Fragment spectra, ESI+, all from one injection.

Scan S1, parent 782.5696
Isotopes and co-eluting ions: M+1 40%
strong (>30%): 502.368 [C27H53NO5P+] 520.366 722.463
medium (5-30%): 721.620 723.407 746.207 339.145 598.505 764.346 599.714 618.453
weak (<5%): 466.097 336.271 449.348 755.580 729.526 473.050 573.542 719.418 582.264 528.566 489.687 465.340 691.293 750.257 351.015 670.715
ID: Tentatively the lipid PC 36:4 (C44H80NO8P, [M+H]+). Eluted at 5748 s. Energy setting: 35.

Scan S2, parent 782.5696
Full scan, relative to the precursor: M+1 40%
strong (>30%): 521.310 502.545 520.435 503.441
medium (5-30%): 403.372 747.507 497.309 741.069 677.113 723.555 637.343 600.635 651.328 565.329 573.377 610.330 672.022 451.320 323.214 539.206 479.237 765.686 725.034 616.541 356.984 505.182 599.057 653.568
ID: Tentative composition C44H81NO8P+. Eluted at 5749 s. Energy setting: 35.

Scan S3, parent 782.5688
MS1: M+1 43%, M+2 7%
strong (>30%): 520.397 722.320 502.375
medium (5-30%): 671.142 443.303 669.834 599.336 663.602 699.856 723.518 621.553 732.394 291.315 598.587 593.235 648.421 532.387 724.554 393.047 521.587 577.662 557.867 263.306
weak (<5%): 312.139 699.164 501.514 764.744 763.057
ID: Tentative composition C44H81NO8P+. Eluted at 5750 s. Energy setting: 35.

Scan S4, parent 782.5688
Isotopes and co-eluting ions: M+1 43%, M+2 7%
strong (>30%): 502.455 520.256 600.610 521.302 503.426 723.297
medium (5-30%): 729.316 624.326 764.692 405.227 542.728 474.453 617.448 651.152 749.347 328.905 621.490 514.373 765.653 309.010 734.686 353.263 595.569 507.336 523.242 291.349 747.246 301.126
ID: Likely the lipid PC 36:4 (C44H80NO8P, [M+H]+). Eluted at 5751 s. Energy setting: 35.

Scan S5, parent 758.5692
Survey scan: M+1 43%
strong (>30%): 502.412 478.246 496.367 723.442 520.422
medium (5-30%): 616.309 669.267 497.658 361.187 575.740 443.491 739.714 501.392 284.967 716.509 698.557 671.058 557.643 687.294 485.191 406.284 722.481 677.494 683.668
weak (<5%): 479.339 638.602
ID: Tentative composition C42H81NO8P+. Eluted at 5761 s. Energy setting: 35.

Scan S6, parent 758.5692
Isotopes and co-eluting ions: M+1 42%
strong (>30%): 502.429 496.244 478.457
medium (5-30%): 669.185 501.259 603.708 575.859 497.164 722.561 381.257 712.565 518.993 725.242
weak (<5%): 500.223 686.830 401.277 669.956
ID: Tentative composition C42H81NO8P+. Eluted at 5763 s. Energy setting: 35.

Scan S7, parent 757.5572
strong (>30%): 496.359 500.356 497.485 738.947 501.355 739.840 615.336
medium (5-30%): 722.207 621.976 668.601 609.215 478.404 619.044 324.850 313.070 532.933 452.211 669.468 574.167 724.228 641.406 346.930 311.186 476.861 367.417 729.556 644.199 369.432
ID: Candidate ion formulas, none certain: C41H77N2O10+ (score 0.08, explains 43%). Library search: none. Eluted at 5764 s. Energy setting: 35.

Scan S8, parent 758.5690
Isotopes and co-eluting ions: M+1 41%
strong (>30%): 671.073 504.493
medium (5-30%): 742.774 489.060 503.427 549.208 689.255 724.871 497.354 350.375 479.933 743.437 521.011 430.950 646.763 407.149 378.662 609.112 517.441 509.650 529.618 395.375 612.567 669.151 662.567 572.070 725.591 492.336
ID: Tentative composition C42H81NO8P+. Some main peaks are unassigned, so the spectrum may be mixed. Eluted at 5766 s. Energy setting: 35.

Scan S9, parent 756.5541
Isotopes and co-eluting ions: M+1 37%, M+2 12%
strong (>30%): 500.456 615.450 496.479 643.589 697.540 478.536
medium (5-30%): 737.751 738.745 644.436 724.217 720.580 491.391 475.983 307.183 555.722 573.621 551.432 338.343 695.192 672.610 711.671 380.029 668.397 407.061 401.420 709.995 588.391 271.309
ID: Tentative composition C42H79NO8P+. This scan alone may not settle the call. Eluted at 5767 s. Energy setting: 35.

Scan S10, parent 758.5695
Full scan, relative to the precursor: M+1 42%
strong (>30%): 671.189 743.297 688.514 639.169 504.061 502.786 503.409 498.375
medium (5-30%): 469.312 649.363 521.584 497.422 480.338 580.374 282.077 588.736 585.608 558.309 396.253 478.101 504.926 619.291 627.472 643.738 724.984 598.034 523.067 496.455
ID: Tentative composition C42H81NO8P+. Some main peaks are unassigned, so the spectrum may be mixed. Eluted at 5768 s. Energy setting: 35.

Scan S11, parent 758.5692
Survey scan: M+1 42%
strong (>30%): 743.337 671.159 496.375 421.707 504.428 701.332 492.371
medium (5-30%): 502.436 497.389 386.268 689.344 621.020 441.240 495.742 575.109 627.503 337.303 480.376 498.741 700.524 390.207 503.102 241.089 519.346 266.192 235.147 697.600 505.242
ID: Tentative composition C42H81NO8P+. Some main peaks are unassigned, so the spectrum may be mixed. Eluted at 5771 s. Energy setting: 35.

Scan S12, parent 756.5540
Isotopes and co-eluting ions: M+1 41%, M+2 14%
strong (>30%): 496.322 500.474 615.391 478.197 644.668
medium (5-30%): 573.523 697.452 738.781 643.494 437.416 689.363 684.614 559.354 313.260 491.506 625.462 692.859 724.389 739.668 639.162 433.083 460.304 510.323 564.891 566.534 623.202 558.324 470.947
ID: Tentative composition C42H79NO8P+. Eluted at 5772 s. Energy setting: 35.

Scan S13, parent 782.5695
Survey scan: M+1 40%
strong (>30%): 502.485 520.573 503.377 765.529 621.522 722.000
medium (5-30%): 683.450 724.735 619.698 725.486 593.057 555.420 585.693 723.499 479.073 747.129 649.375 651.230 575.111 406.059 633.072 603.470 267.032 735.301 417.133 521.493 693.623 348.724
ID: Tentative composition C44H81NO8P+. This scan alone may not settle the call. Eluted at 5772 s. Energy setting: 35.

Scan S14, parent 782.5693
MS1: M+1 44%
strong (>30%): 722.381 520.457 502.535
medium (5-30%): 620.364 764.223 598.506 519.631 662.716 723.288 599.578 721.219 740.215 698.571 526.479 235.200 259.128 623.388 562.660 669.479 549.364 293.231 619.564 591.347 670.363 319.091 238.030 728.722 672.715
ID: Tentative composition C44H81NO8P+. Some main peaks are unassigned, so the spectrum may be mixed. Eluted at 5774 s. Energy setting: 35.

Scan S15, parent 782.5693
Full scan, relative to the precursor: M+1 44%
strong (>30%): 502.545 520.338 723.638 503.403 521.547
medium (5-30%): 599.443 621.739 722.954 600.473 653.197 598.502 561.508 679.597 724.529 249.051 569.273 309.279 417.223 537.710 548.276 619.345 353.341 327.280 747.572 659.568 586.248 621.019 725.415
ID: Tentative composition C44H81NO8P+. Eluted at 5774 s. Energy setting: 35.

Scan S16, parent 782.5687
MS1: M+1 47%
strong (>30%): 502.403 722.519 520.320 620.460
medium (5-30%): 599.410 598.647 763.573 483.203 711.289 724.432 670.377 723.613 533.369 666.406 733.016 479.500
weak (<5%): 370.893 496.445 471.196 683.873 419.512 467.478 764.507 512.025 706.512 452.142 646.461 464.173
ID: Tentatively the lipid PC 36:4 (C44H80NO8P, [M+H]+). Eluted at 5776 s. Energy setting: 35.

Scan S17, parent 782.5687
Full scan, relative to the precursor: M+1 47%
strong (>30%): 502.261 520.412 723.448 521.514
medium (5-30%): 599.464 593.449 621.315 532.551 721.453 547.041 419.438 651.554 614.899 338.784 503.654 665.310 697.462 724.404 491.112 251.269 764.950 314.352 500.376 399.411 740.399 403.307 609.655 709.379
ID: Tentative composition C44H81NO8P+. Eluted at 5776 s. Energy setting: 35.

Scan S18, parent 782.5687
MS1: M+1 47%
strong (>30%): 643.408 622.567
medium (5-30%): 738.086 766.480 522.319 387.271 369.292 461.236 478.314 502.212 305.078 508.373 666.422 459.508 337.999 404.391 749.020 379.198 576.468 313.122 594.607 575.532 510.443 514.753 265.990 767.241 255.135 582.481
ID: Tentative composition C44H81NO8P+. Eluted at 5777 s. Energy setting: 35.

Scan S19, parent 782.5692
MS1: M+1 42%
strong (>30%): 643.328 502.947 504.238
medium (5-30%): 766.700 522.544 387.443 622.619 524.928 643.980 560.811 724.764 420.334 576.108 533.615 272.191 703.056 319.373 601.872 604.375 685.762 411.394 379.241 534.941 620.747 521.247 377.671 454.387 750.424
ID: Tentative composition C44H81NO8P+. Some main peaks are unassigned, so the spectrum may be mixed. Eluted at 5779 s. Energy setting: 35.

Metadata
Listed for the study as a whole: Petroselinum crispum, blank sample
MS platform: LTQ-FT (Thermo Fisher Scientific)
Sample metadata: treatment: greenhouse grown, 34S labeled; cultivar: Paramount; tissue: shoot; organism: Petroselinum crispum
Project: LC-MS analysis of parsley
